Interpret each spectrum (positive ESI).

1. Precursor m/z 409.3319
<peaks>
57.070[1.00] C4H9+
71.086[0.81] C5H11+
85.101[0.49] C6H13+
95.049[0.47] C6H7O+
111.080[0.69] C7H11O+
135.080[0.35] C9H11O+
151.075[0.26] C9H11O2+
153.091[0.36] C9H13O2+
165.091[0.30] C10H13O2+
257.044[0.32]
</peaks>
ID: Ion formula C25H45O4+; adduct and structure open. A better scan would help confirm this. (p = 0.91). It comes off at 5.4 min.

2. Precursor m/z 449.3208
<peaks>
57.070[0.29] C4H9+
71.086[0.20] C5H11+
83.086[0.11] C6H11+
85.101[0.16] C6H13+
87.044[0.20] C4H7O2+
89.060[0.23]
97.101[0.20] C7H13+
163.096[0.12] C7H15O4+
195.122[0.12] C8H19O5+
449.322[1.00] C25H46NaO5+ precursor
</peaks>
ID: Tentative composition C25H46NaO5+. A better scan would help confirm this. (p = 0.56). It comes off at 5.4 min.

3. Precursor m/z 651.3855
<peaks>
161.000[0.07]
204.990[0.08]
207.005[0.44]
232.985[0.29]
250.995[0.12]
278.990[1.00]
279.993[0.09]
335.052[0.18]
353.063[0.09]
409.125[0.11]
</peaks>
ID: Ranked ion formulas (unconfirmed): C32H60O11P+, score 0.09. It comes off at 5.4 min.

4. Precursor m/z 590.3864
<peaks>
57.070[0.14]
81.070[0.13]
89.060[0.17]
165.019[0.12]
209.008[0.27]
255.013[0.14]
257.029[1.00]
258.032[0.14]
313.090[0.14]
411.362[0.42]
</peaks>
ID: Low-mass fragments fit 89.060 C4H9O2+, 81.070 C6H9+, 57.070 C4H9+. Possible markers: 89.060 (polyethylene glycol unit). It comes off at 5.4 min.

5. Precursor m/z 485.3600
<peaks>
57.070[0.13] C4H9+
71.086[0.11] C5H11+
81.070[0.17] C6H9+
95.086[0.15] C7H11+
97.101[0.09] C7H13+
109.101[0.08] C8H13+
175.075[0.11] C11H11O2+
193.086[0.13] C11H13O3+
211.097[0.08] C11H15O4+
485.360[1.00] C29H50NaO4+ precursor
</peaks>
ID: C29H50NaO4+; most likely C29H50O4 as [M+Na]+. No structure assigned. This ion alone may not settle the call. (p = 0.83). It comes off at 5.5 min.

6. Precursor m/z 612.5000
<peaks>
57.070[0.25] C4H9+
71.086[0.28] C5H11+
73.065[0.07] C4H9O+
85.101[0.19] C6H13+
87.044[0.07] C4H7O2+
89.060[1.00]
97.101[0.08] C7H13+
133.086[0.55]
177.112[0.17]
425.341[0.07]
</peaks>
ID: Tentatively CCCCCCCCCCCCOCCOCCOCCOCCOCCOCCOCCOCCOCCCC or a related isomer (C32H66O9, [M+NH4]+). Class: Organooxygen compounds. (p = 0.63). It comes off at 5.5 min.
Chance of each structure for C32H66O9 [M+NH4]+: 63% CCCCCCCCCCCCOCCOCCOCCOCCOCCOCCOCCOCCOCCCC | 4% CCCCCCCCCCCCCCCCOCCOCCOCCOCCOCCOCCOCCOCCO | 33% other

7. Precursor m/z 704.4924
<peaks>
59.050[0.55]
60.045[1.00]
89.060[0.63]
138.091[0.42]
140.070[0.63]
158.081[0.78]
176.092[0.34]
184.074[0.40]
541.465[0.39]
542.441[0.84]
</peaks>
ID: Ranked ion formulas (unconfirmed): C37H70NO11+, score 0.18. Precursor loses C6H10O5 to 542.441. Low-mass fragments fit 89.060 C4H9O2+, 60.045 C2H6NO+, 59.050 C3H7O+. Possible markers: 89.060 (polyethylene glycol unit). It comes off at 5.5 min.

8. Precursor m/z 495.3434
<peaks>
57.070[0.21] C4H9+
59.050[0.10] C3H7O+
71.086[0.20] C5H11+
85.102[0.15] C6H13+
89.060[0.24]
95.086[0.11] C7H11+
133.086[0.13]
453.335[0.32] C28H46NaO3+
454.337[0.15]
495.345[1.00] C30H48NaO4+ precursor
</peaks>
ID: C30H48NaO4+; most likely C30H48O4 as [M+Na]+. No structure assigned. (p = 0.76). It comes off at 5.5 min.
Chance of each structure for C30H48O4 [M+Na]+: 8% CC(=O)Oc1cccc(CC=C(C)CCCC(C)CCCC(C)CCCC(C)C)c1OC(C)=O | 6% CC(=O)Oc1ccc(CC=C(C)CCCC(C)CCCC(C)CCCC(C)C)cc1OC(C)=O | 5% CC(=O)Oc1ccc(OC(C)=O)c(CC=C(C)CCCC(C)CCCC(C)CCCC(C)C)c1 | 81% other

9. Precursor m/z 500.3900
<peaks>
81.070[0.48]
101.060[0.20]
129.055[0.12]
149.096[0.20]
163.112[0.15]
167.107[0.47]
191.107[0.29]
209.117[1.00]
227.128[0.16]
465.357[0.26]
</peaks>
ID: Low-mass fragments fit 81.070 C6H9+. It comes off at 5.5 min.

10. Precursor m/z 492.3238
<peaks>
57.070[0.16] C4H9+
59.050[0.14] C3H7O+
251.047[0.47] C12H12O4P+
307.109[0.61] C16H20O4P+
308.112[0.10]
363.172[1.00] C20H28O4P+
364.175[0.22]
419.235[0.42] C24H36O4P+
420.238[0.12]
475.296[0.15] C28H44O4P+
</peaks>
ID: Tentatively bis(2,4-ditert-butylphenyl) hydrogen phosphate, CC(C)(C)c1ccc(OP(=O)(O)Oc2ccc(C(C)(C)C)cc2C(C)(C)C)c(C(C)(C)C)c1 (C28H43O4P, [M+NH4]+). (p = 0.64). It comes off at 5.5 min.
Chance of each structure for C28H43O4P [M+NH4]+: 64% bis(2,4-ditert-butylphenyl) hydrogen phosphate, CC(C)(C)c1ccc(OP(=O)(O)Oc2ccc(C(C)(C)C)cc2C(C)(C)C)c(C(C)(C)C)c1 | 4% bis(2,6-ditert-butylphenyl) hydrogen phosphate, CC(C)(C)c1cccc(C(C)(C)C)c1OP(=O)(O)Oc1c(C(C)(C)C)cccc1C(C)(C)C | 3% bis(3,5-ditert-butylphenyl) hydrogen phosphate, CC(C)(C)c1cc(OP(=O)(O)Oc2cc(C(C)(C)C)cc(C(C)(C)C)c2)cc(C(C)(C)C)c1 | 29% other

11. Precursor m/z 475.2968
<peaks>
57.070[0.23] C4H9+
251.047[0.75] C12H12O4P+
252.051[0.08]
307.109[0.74] C16H20O4P+
308.112[0.10]
363.172[1.00] C20H28O4P+
364.176[0.20]
419.234[0.16] C24H36O4P+
420.239[0.04]
</peaks>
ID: C28H44O4P+; most likely C28H43O4P as [M+H]+. No structure assigned. (p = 0.90). It comes off at 5.5 min.
Chance of each structure for C28H43O4P [M+H]+: 30% bis(2,4-ditert-butylphenyl) hydrogen phosphate, CC(C)(C)c1ccc(OP(=O)(O)Oc2ccc(C(C)(C)C)cc2C(C)(C)C)c(C(C)(C)C)c1 | 7% bis(2,6-ditert-butylphenyl) hydrogen phosphate, CC(C)(C)c1cccc(C(C)(C)C)c1OP(=O)(O)Oc1c(C(C)(C)C)cccc1C(C)(C)C | 4% CC(C)(C)CC(C)(C)c1ccc(OP(=O)(O)Oc2ccc(C(C)(C)CC(C)(C)C)cc2)cc1 | 3% bis(3,5-ditert-butylphenyl) hydrogen phosphate, CC(C)(C)c1cc(OP(=O)(O)Oc2cc(C(C)(C)C)cc(C(C)(C)C)c2)cc(C(C)(C)C)c1 | 56% other

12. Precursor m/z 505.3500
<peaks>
57.070[0.14] C4H9+
71.086[0.15] C5H11+
89.060[0.24]
95.086[0.11] C7H11+
133.086[0.07]
151.097[0.11] C6H15O4+
157.123[0.17] C9H17O2+
199.133[0.27] C11H19O3+
309.279[0.15] C20H37O2+
505.349[1.00] C28H50NaO6+ precursor
</peaks>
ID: C28H50NaO6+; most likely C28H50O6 as [M+Na]+. No structure assigned. This ion alone may not settle the call. (p = 0.82). It comes off at 5.5 min.

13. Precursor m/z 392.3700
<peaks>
57.070[0.34] C4H9+
71.086[0.36] C5H11+
73.029[0.09] C3H5O2+
83.086[0.09] C6H11+
85.101[0.18] C6H13+
89.060[1.00]
133.086[0.23]
149.023[0.46]
151.097[0.66] C6H15O4+
375.348[0.13] C22H47O4+
</peaks>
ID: Tentatively 2-[2-(2-hexadecoxyethoxy)ethoxy]ethanol, CCCCCCCCCCCCCCCCOCCOCCOCCO or a related isomer (C22H46O4, [M+NH4]+). (p = 0.51). It comes off at 5.5 min.
Chance of each structure for C22H46O4 [M+NH4]+: 51% 2-[2-(2-hexadecoxyethoxy)ethoxy]ethanol, CCCCCCCCCCCCCCCCOCCOCCOCCO | 4% 2-[2-[2-(2-hexyldecoxy)ethoxy]ethoxy]ethanol, CCCCCCCCC(CCCCCC)COCCOCCOCCO | 3% CC(C)CCCCCCCCCCCCCOCCOCCOCCO (in silico) | 42% other

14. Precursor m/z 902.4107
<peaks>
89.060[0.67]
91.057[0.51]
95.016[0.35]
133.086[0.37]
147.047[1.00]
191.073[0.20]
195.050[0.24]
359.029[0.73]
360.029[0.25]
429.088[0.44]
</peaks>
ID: Low-mass fragments fit 89.060 C4H9O2+. Possible markers: 89.060 (polyethylene glycol unit). It comes off at 5.6 min.

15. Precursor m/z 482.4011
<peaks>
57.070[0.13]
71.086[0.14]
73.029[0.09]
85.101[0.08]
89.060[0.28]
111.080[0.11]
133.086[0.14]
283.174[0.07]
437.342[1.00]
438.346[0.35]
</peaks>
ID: Precursor loses C2H7N to 437.342. Low-mass fragments fit 89.060 C4H9O2+, 85.101 C6H13+, 73.029 C3H5O2+, 71.086 C5H11+, 57.070 C4H9+. Possible markers: 89.060 (polyethylene glycol unit). It comes off at 5.6 min.

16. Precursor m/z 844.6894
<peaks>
60.045[1.00] C2H6NO+
69.070[0.12] C5H9+
81.070[0.18] C6H9+
95.086[0.19] C7H11+
119.086[0.11] C9H11+
262.253[0.67] C18H32N+
280.263[0.52] C18H34NO+
298.274[0.21] C18H36NO2+
664.624[0.38] C42H82NO4+
665.628[0.20] C46H81O2+
</peaks>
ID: A weak lead: HexCer 42:1;O4, C48H93NO10, [M+H]+. (p = 0.63). It comes off at 5.6 min.

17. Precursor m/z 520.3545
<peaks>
57.070[0.28] C4H9+
59.050[0.78] C3H7O+
89.060[0.16]
117.091[0.13]
251.046[0.35] C12H12O4P+
307.109[0.61] C16H20O4P+
363.172[1.00] C20H28O4P+
364.175[0.23]
419.235[0.36] C24H36O4P+
475.298[0.21] C28H44O4P+
</peaks>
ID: Tentative composition C30H51NO4P+. A better scan would help confirm this. (p = 0.73). It comes off at 5.6 min.
Chance of each structure for C30H47O4P [M+NH4]+: 28% bis(2,4-ditert-butylphenyl) ethyl phosphate, CCOP(=O)(Oc1ccc(C(C)(C)C)cc1C(C)(C)C)Oc1ccc(C(C)(C)C)cc1C(C)(C)C | 72% other

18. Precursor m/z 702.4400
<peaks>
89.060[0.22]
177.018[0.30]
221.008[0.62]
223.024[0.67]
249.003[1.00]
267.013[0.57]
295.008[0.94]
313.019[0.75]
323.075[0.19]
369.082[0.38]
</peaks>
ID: Low-mass fragments fit 89.060 C4H9O2+. Possible markers: 89.060 (polyethylene glycol unit). It comes off at 5.6 min.

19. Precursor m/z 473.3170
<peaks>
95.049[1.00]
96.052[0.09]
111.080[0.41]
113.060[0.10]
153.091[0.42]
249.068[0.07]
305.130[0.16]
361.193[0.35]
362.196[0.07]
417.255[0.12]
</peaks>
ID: Ion formula C29H46O3P+; adduct and structure open. A better scan would help confirm this. It comes off at 5.7 min.

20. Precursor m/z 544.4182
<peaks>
57.070[0.56] C4H9+
71.086[0.68] C5H11+
81.070[0.46] C6H9+
85.101[0.49] C6H13+
95.085[0.52] C7H11+
99.044[1.00] C5H7O2+
123.080[0.44] C8H11O+
165.091[0.41] C10H13O2+
183.101[0.48] C10H15O3+
207.102[0.51] C12H15O3+
</peaks>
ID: C30H58NO7+; most likely C30H54O7 as [M+NH4]+. No structure assigned. (p = 0.83). It comes off at 5.7 min.

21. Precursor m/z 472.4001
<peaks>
83.049[0.05] C5H7O+
93.070[0.07] C7H9+
95.049[1.00] C6H7O+
96.053[0.04]
111.080[0.47] C7H11O+
113.060[0.11] C6H9O2+
135.081[0.12] C9H11O+
153.091[0.64] C9H13O2+
154.094[0.06]
361.193[0.08]
</peaks>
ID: C27H54NO5+; most likely C27H50O5 as [M+NH4]+. No structure assigned. A better scan would help confirm this. (p = 0.73). It comes off at 5.7 min.

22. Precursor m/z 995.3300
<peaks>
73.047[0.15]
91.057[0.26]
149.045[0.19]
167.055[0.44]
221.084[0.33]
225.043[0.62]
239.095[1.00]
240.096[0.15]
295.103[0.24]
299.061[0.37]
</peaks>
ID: Likely siloxane background ion. (p = 0.95). It comes off at 5.7 min.

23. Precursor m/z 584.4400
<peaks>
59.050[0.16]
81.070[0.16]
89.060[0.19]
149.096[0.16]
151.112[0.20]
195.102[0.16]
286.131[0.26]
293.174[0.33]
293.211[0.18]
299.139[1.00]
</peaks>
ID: Low-mass fragments fit 89.060 C4H9O2+, 81.070 C6H9+, 59.050 C3H7O+. Possible markers: 89.060 (polyethylene glycol unit). It comes off at 5.7 min.

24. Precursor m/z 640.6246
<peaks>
57.070[0.20] C4H9+
60.045[1.00] C2H6NO+
85.101[0.13] C6H13+
89.060[0.17]
264.269[0.45] C18H34N+
282.279[0.50] C18H36NO+
300.289[0.31] C18H38NO2+
340.358[0.15] C22H46NO+
622.612[0.37] C40H80NO3+
623.614[0.20]
</peaks>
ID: A weak lead: Cer 40:0;O3, C40H81NO4, [M+H]+. (p = 0.62). It comes off at 5.8 min.

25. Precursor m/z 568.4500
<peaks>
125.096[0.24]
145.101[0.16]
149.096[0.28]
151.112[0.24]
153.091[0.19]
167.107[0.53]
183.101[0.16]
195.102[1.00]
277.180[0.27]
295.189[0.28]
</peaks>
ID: Ranked ion formulas (unconfirmed): C33H63NO4P+, score 0.14. Low-mass fragments fit 145.101 C11H13+. It comes off at 5.8 min.

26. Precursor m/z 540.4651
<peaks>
60.045[0.93]
81.070[0.17] C6H9+
93.070[0.17] C7H9+
95.086[0.18] C7H11+
138.091[1.00]
139.076[0.18] C8H11O2+
156.102[0.64] C8H14NO2+
174.112[0.18] C8H16NO3+
522.451[0.27] C32H60NO4+
540.462[0.86] C32H62NO5+ precursor
</peaks>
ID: Tentative composition C32H62NO5+. This ion alone may not settle the call. (p = 0.61). It comes off at 5.9 min.

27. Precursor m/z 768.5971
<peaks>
59.050[0.30] C3H7O+
67.055[0.26] C5H7+
81.070[0.28] C6H9+
82.065[0.15] C5H8N+
95.086[0.23] C7H11+
131.086[0.15] C10H11+
145.101[0.14] C11H13+
243.211[0.39] C18H27+
260.237[1.00] C18H30N+
424.379[0.15] C26H50NO3+
</peaks>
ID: A weak lead: HexCer 38:3;O3, C44H81NO9, [M+H]+. A better scan would help confirm this. (p = 0.79). It comes off at 5.9 min.

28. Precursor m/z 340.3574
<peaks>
51.079[0.03]
52.950[0.03]
57.071[0.05] C4H9+
88.076[0.23] C4H10NO+
89.990[0.03]
167.959[0.04]
168.980[0.03]
216.760[0.04]
292.766[0.04]
340.358[1.00] C22H46NO+ precursor
</peaks>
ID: Tentative composition C22H46NO+. (p = 0.88). It comes off at 5.9 min.
Chance of each structure for C22H45NO [M+H]+: 27% Docosanamide, CCCCCCCCCCCCCCCCCCCCCC(N)=O | 8% 4-octadecylmorpholine, CCCCCCCCCCCCCCCCCCN1CCOCC1 | 5% 4-(16-methylheptadecyl)morpholine, CC(C)CCCCCCCCCCCCCCCN1CCOCC1 | 60% other

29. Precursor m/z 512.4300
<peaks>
85.065[0.31] C5H9O+
99.044[1.00] C5H7O2+
101.060[0.42] C5H9O2+
113.060[0.33] C6H9O2+
129.055[0.15] C6H9O3+
133.101[0.42] C10H13+
147.117[0.19] C11H15+
175.112[0.57] C12H15O+
193.122[0.75] C12H17O2+
211.133[0.85] C12H19O3+
</peaks>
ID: C30H58NO5+; most likely C30H54O5 as [M+NH4]+. No structure assigned. (p = 0.77). It comes off at 5.9 min.

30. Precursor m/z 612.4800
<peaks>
57.070[0.45] C4H9+
81.070[0.56] C6H9+
99.044[0.54] C5H7O2+
109.065[0.55] C7H9O+
109.101[0.53] C8H13+
149.096[0.57] C10H13O+
165.091[0.45] C10H13O2+
183.101[0.56] C10H15O3+
293.174[1.00] C17H25O4+
423.362[0.54]
</peaks>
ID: Tentative composition C35H66NO7+. (p = 0.58). It comes off at 5.9 min.

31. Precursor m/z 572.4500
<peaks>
57.070[0.56] C4H9+
71.086[0.72] C5H11+
81.070[0.57] C6H9+
95.086[0.47] C7H11+
99.044[1.00] C5H7O2+
109.101[0.41] C8H13+
165.091[0.67] C10H13O2+
179.107[0.40] C11H15O2+
207.102[0.95] C12H15O3+
225.112[0.39] C12H17O4+
</peaks>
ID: Tentative composition C32H62NO7+. (p = 0.78). It comes off at 5.9 min.

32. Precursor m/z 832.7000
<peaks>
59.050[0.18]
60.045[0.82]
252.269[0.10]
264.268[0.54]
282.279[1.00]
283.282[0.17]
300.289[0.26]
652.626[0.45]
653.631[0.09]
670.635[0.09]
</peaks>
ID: Low-mass fragments fit 60.045 C2H6NO+, 59.050 C3H7O+. It comes off at 5.9 min.

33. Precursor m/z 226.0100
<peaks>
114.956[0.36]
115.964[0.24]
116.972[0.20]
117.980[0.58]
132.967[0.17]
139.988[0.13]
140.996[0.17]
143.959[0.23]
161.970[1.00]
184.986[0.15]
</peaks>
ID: Likely inorganic or metal-containing ion. (p = 0.80). It comes off at 5.9 min.

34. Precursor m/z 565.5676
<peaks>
264.269[0.33] C18H34N+
281.294[0.31] C18H37N2+
282.278[1.00] C18H36NO+
283.281[0.24]
299.306[0.26] C18H39N2O+
309.326[0.37] C20H41N2+
310.309[1.00] C20H40NO+
311.314[0.16]
327.337[0.19] C20H43N2O+
565.569[0.16] C36H73N2O2+ precursor
</peaks>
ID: [M+H]+ of C36H72N2O2; probably N-[2-(hexadecanoylamino)ethyl]octadecanamide, CCCCCCCCCCCCCCCCCC(=O)NCCNC(=O)CCCCCCCCCCCCCCC or a near isomer. (p = 0.72). It comes off at 5.9 min.
Chance of each structure for C36H72N2O2 [M+H]+: 72% N-[2-(hexadecanoylamino)ethyl]octadecanamide, CCCCCCCCCCCCCCCCCC(=O)NCCNC(=O)CCCCCCCCCCCCCCC | 28% other

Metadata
Organism or sample type: Homo sapiens
Instrument: Q Exactive
Time: day 5
Material: feces
Method: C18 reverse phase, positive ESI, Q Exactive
Extract: ethanol-water (9:1)
Tags: SEED, untargeted metabolomics, fecal
Accession: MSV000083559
